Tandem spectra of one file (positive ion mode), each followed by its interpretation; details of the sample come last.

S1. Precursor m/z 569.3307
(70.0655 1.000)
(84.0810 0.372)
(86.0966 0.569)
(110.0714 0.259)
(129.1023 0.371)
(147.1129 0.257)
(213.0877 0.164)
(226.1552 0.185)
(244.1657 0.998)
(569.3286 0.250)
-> Tentative composition C26H45N6O8+. This ion alone may not settle the call. Retention time: 149 s.

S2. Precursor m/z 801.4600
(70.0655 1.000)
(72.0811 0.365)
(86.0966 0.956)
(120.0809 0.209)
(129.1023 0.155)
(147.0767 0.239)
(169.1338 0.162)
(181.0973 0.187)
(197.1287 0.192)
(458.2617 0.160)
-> By mass alone: 169.1338 C9H17N2O+, 147.0767 C5H11N2O3+, 120.0809 C8H10N+, 86.0966 C5H12N+, 72.0811 C4H10N+, 70.0655 C4H8N+. Possible markers: 120.0809 (phenylalanine immonium), 86.0966 (leucine or isoleucine immonium), 70.0655 (proline immonium). Retention time: 196 s.

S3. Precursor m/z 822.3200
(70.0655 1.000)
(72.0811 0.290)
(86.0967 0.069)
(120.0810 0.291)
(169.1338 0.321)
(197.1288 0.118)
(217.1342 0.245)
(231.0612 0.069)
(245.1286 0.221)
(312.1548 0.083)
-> By mass alone: 169.1338 C9H17N2O+, 120.0810 C8H10N+, 86.0967 C5H12N+, 72.0811 C4H10N+, 70.0655 C4H8N+. Possible markers: 120.0810 (phenylalanine immonium), 70.0655 (proline immonium). Retention time: 143 s.

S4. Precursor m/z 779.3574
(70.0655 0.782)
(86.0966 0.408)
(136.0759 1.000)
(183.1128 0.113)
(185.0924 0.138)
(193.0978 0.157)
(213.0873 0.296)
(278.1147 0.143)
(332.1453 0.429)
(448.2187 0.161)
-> C34H51N8O13+; most likely C34H50N8O13 as [M+H]+. No structure assigned. Retention time: 134 s.

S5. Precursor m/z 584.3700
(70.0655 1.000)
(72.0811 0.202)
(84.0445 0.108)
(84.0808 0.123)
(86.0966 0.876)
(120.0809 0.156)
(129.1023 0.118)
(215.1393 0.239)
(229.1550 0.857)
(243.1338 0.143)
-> By mass alone: 120.0809 C8H10N+, 86.0966 C5H12N+, 84.0808 C5H10N+, 84.0445 C4H6NO+, 72.0811 C4H10N+, 70.0655 C4H8N+. Possible markers: 120.0809 (phenylalanine immonium), 86.0966 (leucine or isoleucine immonium), 70.0655 (proline immonium). Candidate ion formulas, none certain: C33H50N3O6+, score 0.39. Retention time: 213 s.

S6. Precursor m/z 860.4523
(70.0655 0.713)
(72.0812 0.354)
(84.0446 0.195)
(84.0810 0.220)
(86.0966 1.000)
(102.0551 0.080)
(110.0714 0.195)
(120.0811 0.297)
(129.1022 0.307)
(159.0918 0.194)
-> Tentative composition C45H62N7O10+. This ion alone may not settle the call. Retention time: 227 s.

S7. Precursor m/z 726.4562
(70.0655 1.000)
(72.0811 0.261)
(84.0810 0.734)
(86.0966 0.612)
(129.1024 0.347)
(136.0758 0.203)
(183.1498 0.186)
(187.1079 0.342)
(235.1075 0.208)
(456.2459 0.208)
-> By mass alone: 136.0758 C8H10NO+, 86.0966 C5H12N+, 84.0810 C5H10N+, 72.0811 C4H10N+, 70.0655 C4H8N+. Possible markers: 136.0758 (tyrosine immonium), 86.0966 (leucine or isoleucine immonium), 84.0810 (lysine or pipecolate immonium). Retention time: 167 s.

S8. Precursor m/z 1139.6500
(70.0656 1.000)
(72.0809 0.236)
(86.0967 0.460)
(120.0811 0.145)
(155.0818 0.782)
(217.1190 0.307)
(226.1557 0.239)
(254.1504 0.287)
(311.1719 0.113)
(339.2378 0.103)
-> By mass alone: 155.0818 C7H11N2O2+, 120.0811 C8H10N+, 86.0967 C5H12N+, 72.0809 C4H10N+, 70.0656 C4H8N+. Possible markers: 86.0967 (leucine or isoleucine immonium), 70.0656 (proline immonium). Retention time: 225 s.

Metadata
Sample origin: Mus musculus
MS platform: Q Exactive
Sample: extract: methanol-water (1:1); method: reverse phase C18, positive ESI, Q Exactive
Data set: ABX 3D Mouse Plates 1-16
Keywords: 3DMouse
MassIVE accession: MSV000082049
